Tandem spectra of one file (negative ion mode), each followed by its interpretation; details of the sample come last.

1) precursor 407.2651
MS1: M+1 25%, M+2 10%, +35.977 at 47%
Very strong: [389.2555 [C20H37O7-]]
Strong: [390.2575	407.2673 [C20H39O8- (precursor)]]
Medium: [152.9656	391.2442]
Interpretation: Ion formula probably C20H39O8-. This scan alone may not settle the call. Estimated probability 0.79. Retention 8.9 min.

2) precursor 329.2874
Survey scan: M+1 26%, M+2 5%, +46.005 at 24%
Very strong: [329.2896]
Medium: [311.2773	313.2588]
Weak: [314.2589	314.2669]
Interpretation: Ion formula probably C20H41OS-. This scan alone may not settle the call. Retention 8.9 min.

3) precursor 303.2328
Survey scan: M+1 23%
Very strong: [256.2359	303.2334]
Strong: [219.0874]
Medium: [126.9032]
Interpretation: Ion formula probably C20H31O2-. Retention 8.9 min.

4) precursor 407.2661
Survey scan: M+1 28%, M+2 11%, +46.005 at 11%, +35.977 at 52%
Very strong: [389.2552 [C20H37O7-]]
Strong: [390.2580	407.2648 [C20H39O8- (precursor)]]
Medium: [126.9112	255.2295	391.2377]
Interpretation: Ion formula probably C20H39O8-. This scan alone may not settle the call. Estimated probability 0.79. Retention 8.9 min.

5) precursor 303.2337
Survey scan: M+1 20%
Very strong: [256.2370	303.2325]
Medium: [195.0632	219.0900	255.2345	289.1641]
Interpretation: Ion formula probably C20H31O2-. This scan alone may not settle the call. Retention 8.9 min.

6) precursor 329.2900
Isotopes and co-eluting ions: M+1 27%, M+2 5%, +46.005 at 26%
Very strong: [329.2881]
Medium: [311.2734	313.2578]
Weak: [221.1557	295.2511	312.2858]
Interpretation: Ion formula probably C20H41OS-. This scan alone may not settle the call. Retention 8.9 min.

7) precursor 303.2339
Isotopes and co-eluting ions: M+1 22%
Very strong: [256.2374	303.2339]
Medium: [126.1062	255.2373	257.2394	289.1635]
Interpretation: Ion formula probably C20H31O2-. This scan alone may not settle the call. Much of the strong signal is not assigned to this ion. Retention 8.9 min.

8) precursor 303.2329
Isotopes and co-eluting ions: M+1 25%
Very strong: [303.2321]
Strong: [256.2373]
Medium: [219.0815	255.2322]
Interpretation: Ion formula probably C20H31O2-. This scan alone may not settle the call. Retention 9.0 min.

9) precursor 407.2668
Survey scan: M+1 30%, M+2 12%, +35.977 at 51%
Very strong: [389.2540 [C20H37O7-]]
Strong: [390.2562	407.2652 [C20H39O8- (precursor)]]
Medium: [363.2119]
Interpretation: The ion is C20H39O8-. This scan alone may not settle the call. Estimated probability 0.91. Retention 9.0 min.

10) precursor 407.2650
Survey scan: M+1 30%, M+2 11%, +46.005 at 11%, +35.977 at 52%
Very strong: [389.2548 [C20H37O7-]]
Strong: [390.2565	407.2643 [C20H39O8- (precursor)]]
Medium: [391.2354 [C19H35O8-]	391.2600]
Interpretation: The ion is C20H39O8-. This scan alone may not settle the call. Estimated probability 0.91. Retention 9.0 min.

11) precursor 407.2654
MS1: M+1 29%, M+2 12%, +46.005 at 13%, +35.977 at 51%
Very strong: [389.2544 [C20H37O7-]]
Strong: [390.2580	407.2676 [C20H39O8- (precursor)]]
Medium: [152.9649	391.2508]
Interpretation: The ion is C20H39O8-. This scan alone may not settle the call. Estimated probability 0.91. Retention 9.0 min.

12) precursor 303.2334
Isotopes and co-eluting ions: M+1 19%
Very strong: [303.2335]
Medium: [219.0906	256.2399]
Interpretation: Ion formula probably C20H31O2-. Retention 9.0 min.

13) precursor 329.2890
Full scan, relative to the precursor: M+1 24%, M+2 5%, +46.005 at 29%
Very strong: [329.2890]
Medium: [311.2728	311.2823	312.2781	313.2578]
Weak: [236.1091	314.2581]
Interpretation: Ion formula probably C20H41OS-. This scan alone may not settle the call. Retention 9.0 min.

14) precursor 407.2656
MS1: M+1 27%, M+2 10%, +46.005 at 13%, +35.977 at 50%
Very strong: [389.2547 [C20H37O7-]]
Strong: [390.2556	407.2653 [C20H39O8- (precursor)]]
Medium: [391.2301	391.2531]
Interpretation: The ion is C20H39O8-. This scan alone may not settle the call. Estimated probability 0.91. Retention 9.1 min.

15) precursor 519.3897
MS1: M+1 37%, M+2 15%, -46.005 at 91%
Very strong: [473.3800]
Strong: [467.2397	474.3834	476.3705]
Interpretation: Ion formula probably C28H55O8-. This scan alone may not settle the call. Retention 9.1 min.

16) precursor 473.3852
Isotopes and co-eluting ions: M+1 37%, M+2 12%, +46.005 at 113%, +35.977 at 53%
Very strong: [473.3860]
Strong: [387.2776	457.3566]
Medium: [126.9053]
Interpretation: Ion formula probably C27H53O6-. Another ion of the same compound would help confirm this. Retention 9.1 min.

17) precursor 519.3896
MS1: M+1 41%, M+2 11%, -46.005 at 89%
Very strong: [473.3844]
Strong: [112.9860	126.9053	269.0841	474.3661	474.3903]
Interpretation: The ion is C28H55O8-. This scan alone may not settle the call. Retention 9.1 min.

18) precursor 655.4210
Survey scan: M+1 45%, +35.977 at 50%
Very strong: [655.4220 [C39H59O8- (precursor)]]
Strong: [437.2556 [C24H37O7-]]
Medium: [126.9052	205.1603 [C14H21O-]	277.1812 [C17H25O3-]	347.2200	395.2452 [C22H35O6-]	438.2523]
Weak: [278.1815]
Interpretation: Likely formula C39H60O8 ([M-H]-, ion C39H59O8-). Class: Benzene and substituted derivatives. Estimated probability 0.80. Retention 9.1 min.
Structure candidates for C39H60O8 [M-H]-, most likely first: CC(C)(C)c1cc(CCC(=O)OCC(CO)(CO)COC(=O)CCc2cc(C(C)(C)C)c(O)c(C(C)(C)C)c2)cc(C(C)(C)C)c1O (0.46); CC(COCOC(=O)CCc1cc(C(C)(C)C)c(O)c(C(C)(C)C)c1)OCOC(=O)CCc1cc(C(C)(C)C)c(O)c(C(C)(C)C)c1 (0.05); CC(C)(C)c1cc(CCC(=O)OCC(C)(COC(=O)CCc2cc(C(C)(C)C)c(O)c(C(C)(C)C)c2)C(O)O)cc(C(C)(C)C)c1O (0.05); CC(C)(C)c1cc(CCC(=O)OCOCCCOCOC(=O)CCc2cc(C(C)(C)C)c(O)c(C(C)(C)C)c2)cc(C(C)(C)C)c1O (0.04); none of these (0.40)

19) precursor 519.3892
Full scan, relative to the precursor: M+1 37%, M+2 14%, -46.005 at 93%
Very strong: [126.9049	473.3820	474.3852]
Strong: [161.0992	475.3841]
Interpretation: The ion is C28H55O8-. This scan alone may not settle the call. Much of the strong signal is not assigned to this ion. Retention 9.1 min.

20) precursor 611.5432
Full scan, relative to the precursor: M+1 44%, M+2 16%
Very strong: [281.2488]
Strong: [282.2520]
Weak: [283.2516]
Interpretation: Tentative formulas, best first: C41H71O3- (46% of fragment height). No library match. Retention 9.2 min.

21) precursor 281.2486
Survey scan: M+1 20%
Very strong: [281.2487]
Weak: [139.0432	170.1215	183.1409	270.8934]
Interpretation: Likely formula C18H34O2 ([M-H]-, ion C18H33O2-). Retention 9.2 min.

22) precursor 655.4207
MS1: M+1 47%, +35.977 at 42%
Very strong: [655.4213 [C39H59O8- (precursor)]]
Strong: [437.2531 [C24H37O7-]]
Medium: [126.9065	277.1813 [C17H25O3-]	347.2260	438.2499]
Interpretation: Likely formula C39H60O8 ([M-H]-, ion C39H59O8-). Class: Benzene and substituted derivatives. Estimated probability 0.81. Retention 9.2 min.
Structure candidates for C39H60O8 [M-H]-, most likely first: CC(C)(C)c1cc(CCC(=O)OCC(CO)(CO)COC(=O)CCc2cc(C(C)(C)C)c(O)c(C(C)(C)C)c2)cc(C(C)(C)C)c1O (0.46); CC(COCOC(=O)CCc1cc(C(C)(C)C)c(O)c(C(C)(C)C)c1)OCOC(=O)CCc1cc(C(C)(C)C)c(O)c(C(C)(C)C)c1 (0.05); CC(C)(C)c1cc(CCC(=O)OCC(C)(COC(=O)CCc2cc(C(C)(C)C)c(O)c(C(C)(C)C)c2)C(O)O)cc(C(C)(C)C)c1O (0.05); CC(C)(C)c1cc(CCC(=O)OCOCCCOCOC(=O)CCc2cc(C(C)(C)C)c(O)c(C(C)(C)C)c2)cc(C(C)(C)C)c1O (0.04); none of these (0.40)

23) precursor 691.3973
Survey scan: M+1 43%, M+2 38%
Very strong: [655.4211 [C39H59O8-]]
Strong: [281.2516	656.4252	691.4011 [C39H60ClO8- (precursor)]]
Medium: [284.2548]
Interpretation: Tentatively CC(C)(C)c1cc(CCC(=O)OCC(CO)(CO)COC(=O)CCc2cc(C(C)(C)C)c(O)c(C(C)(C)C)c2)cc(C(C)(C)C)c1O (C39H60O8, [M+Cl]-). Another ion of the same compound would help confirm this. Estimated probability 0.65. Retention 9.2 min.

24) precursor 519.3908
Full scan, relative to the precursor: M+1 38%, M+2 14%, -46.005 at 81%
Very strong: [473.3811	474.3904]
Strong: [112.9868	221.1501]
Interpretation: The ion is C28H55O8-. This scan alone may not settle the call. Retention 9.2 min.

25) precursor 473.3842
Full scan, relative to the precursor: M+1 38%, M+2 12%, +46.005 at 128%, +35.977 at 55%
Very strong: [473.3855 [C27H53O6- (precursor)]]
Strong: [219.0884 [C9H15O6-]	407.2597	457.3560]
Interpretation: Ion formula probably C27H53O6-. Another ion of the same compound would help confirm this. Estimated probability 0.74. Retention 9.3 min.

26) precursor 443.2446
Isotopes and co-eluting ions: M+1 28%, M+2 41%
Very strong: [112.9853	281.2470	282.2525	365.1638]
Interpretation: The ion is C26H35O6-. This scan alone may not settle the call. Much of the strong signal is not assigned to this ion. Retention 9.3 min.

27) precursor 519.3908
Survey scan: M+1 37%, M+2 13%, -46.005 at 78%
Very strong: [473.3847 [C27H53O6-]]
Strong: [474.3925]
Medium: [227.1261	295.1606]
Interpretation: Ion formula probably C28H55O8-. Estimated probability 0.89. Retention 9.3 min.

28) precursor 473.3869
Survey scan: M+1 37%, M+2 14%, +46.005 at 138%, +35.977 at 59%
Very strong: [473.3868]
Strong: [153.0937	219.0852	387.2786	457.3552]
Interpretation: Ion formula probably C27H53O6-. Another ion of the same compound would help confirm this. Retention 9.3 min.

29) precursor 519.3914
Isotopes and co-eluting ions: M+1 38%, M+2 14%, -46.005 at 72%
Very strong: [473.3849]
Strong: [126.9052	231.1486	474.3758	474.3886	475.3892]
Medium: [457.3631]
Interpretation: Ion formula probably C28H55O8-. Retention 9.3 min.

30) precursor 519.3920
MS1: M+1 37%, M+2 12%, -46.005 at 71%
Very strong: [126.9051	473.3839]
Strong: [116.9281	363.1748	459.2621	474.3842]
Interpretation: Ion formula probably C28H55O8-. Much of the strong signal is not assigned to this ion. Retention 9.3 min.

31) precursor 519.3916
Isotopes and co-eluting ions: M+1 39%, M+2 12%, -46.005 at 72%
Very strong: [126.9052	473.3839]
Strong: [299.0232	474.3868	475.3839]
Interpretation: Ion formula probably C28H55O8-. Much of the strong signal is not assigned to this ion. Retention 9.4 min.

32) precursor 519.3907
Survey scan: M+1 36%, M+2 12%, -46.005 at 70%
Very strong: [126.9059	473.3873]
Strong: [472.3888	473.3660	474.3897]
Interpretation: Ion formula probably C28H55O8-. Retention 9.4 min.

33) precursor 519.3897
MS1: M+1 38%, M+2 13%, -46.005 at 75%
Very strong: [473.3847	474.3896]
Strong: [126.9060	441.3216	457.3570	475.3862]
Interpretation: Ion formula probably C28H55O8-. Retention 9.5 min.

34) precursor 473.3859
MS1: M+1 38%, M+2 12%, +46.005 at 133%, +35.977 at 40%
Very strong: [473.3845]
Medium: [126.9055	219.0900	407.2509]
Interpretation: Ion formula probably C27H53O6-. Another ion of the same compound would help confirm this. Retention 9.5 min.

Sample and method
Organism: Asparagopsis taxiformis
Acquired on: Bruker timsTOF
Study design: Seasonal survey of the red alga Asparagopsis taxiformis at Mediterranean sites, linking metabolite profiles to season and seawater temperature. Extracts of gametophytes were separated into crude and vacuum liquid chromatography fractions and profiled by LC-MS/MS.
Time: Fall
Material: gametophyte thalli
Sampling year: 2021
Dataset: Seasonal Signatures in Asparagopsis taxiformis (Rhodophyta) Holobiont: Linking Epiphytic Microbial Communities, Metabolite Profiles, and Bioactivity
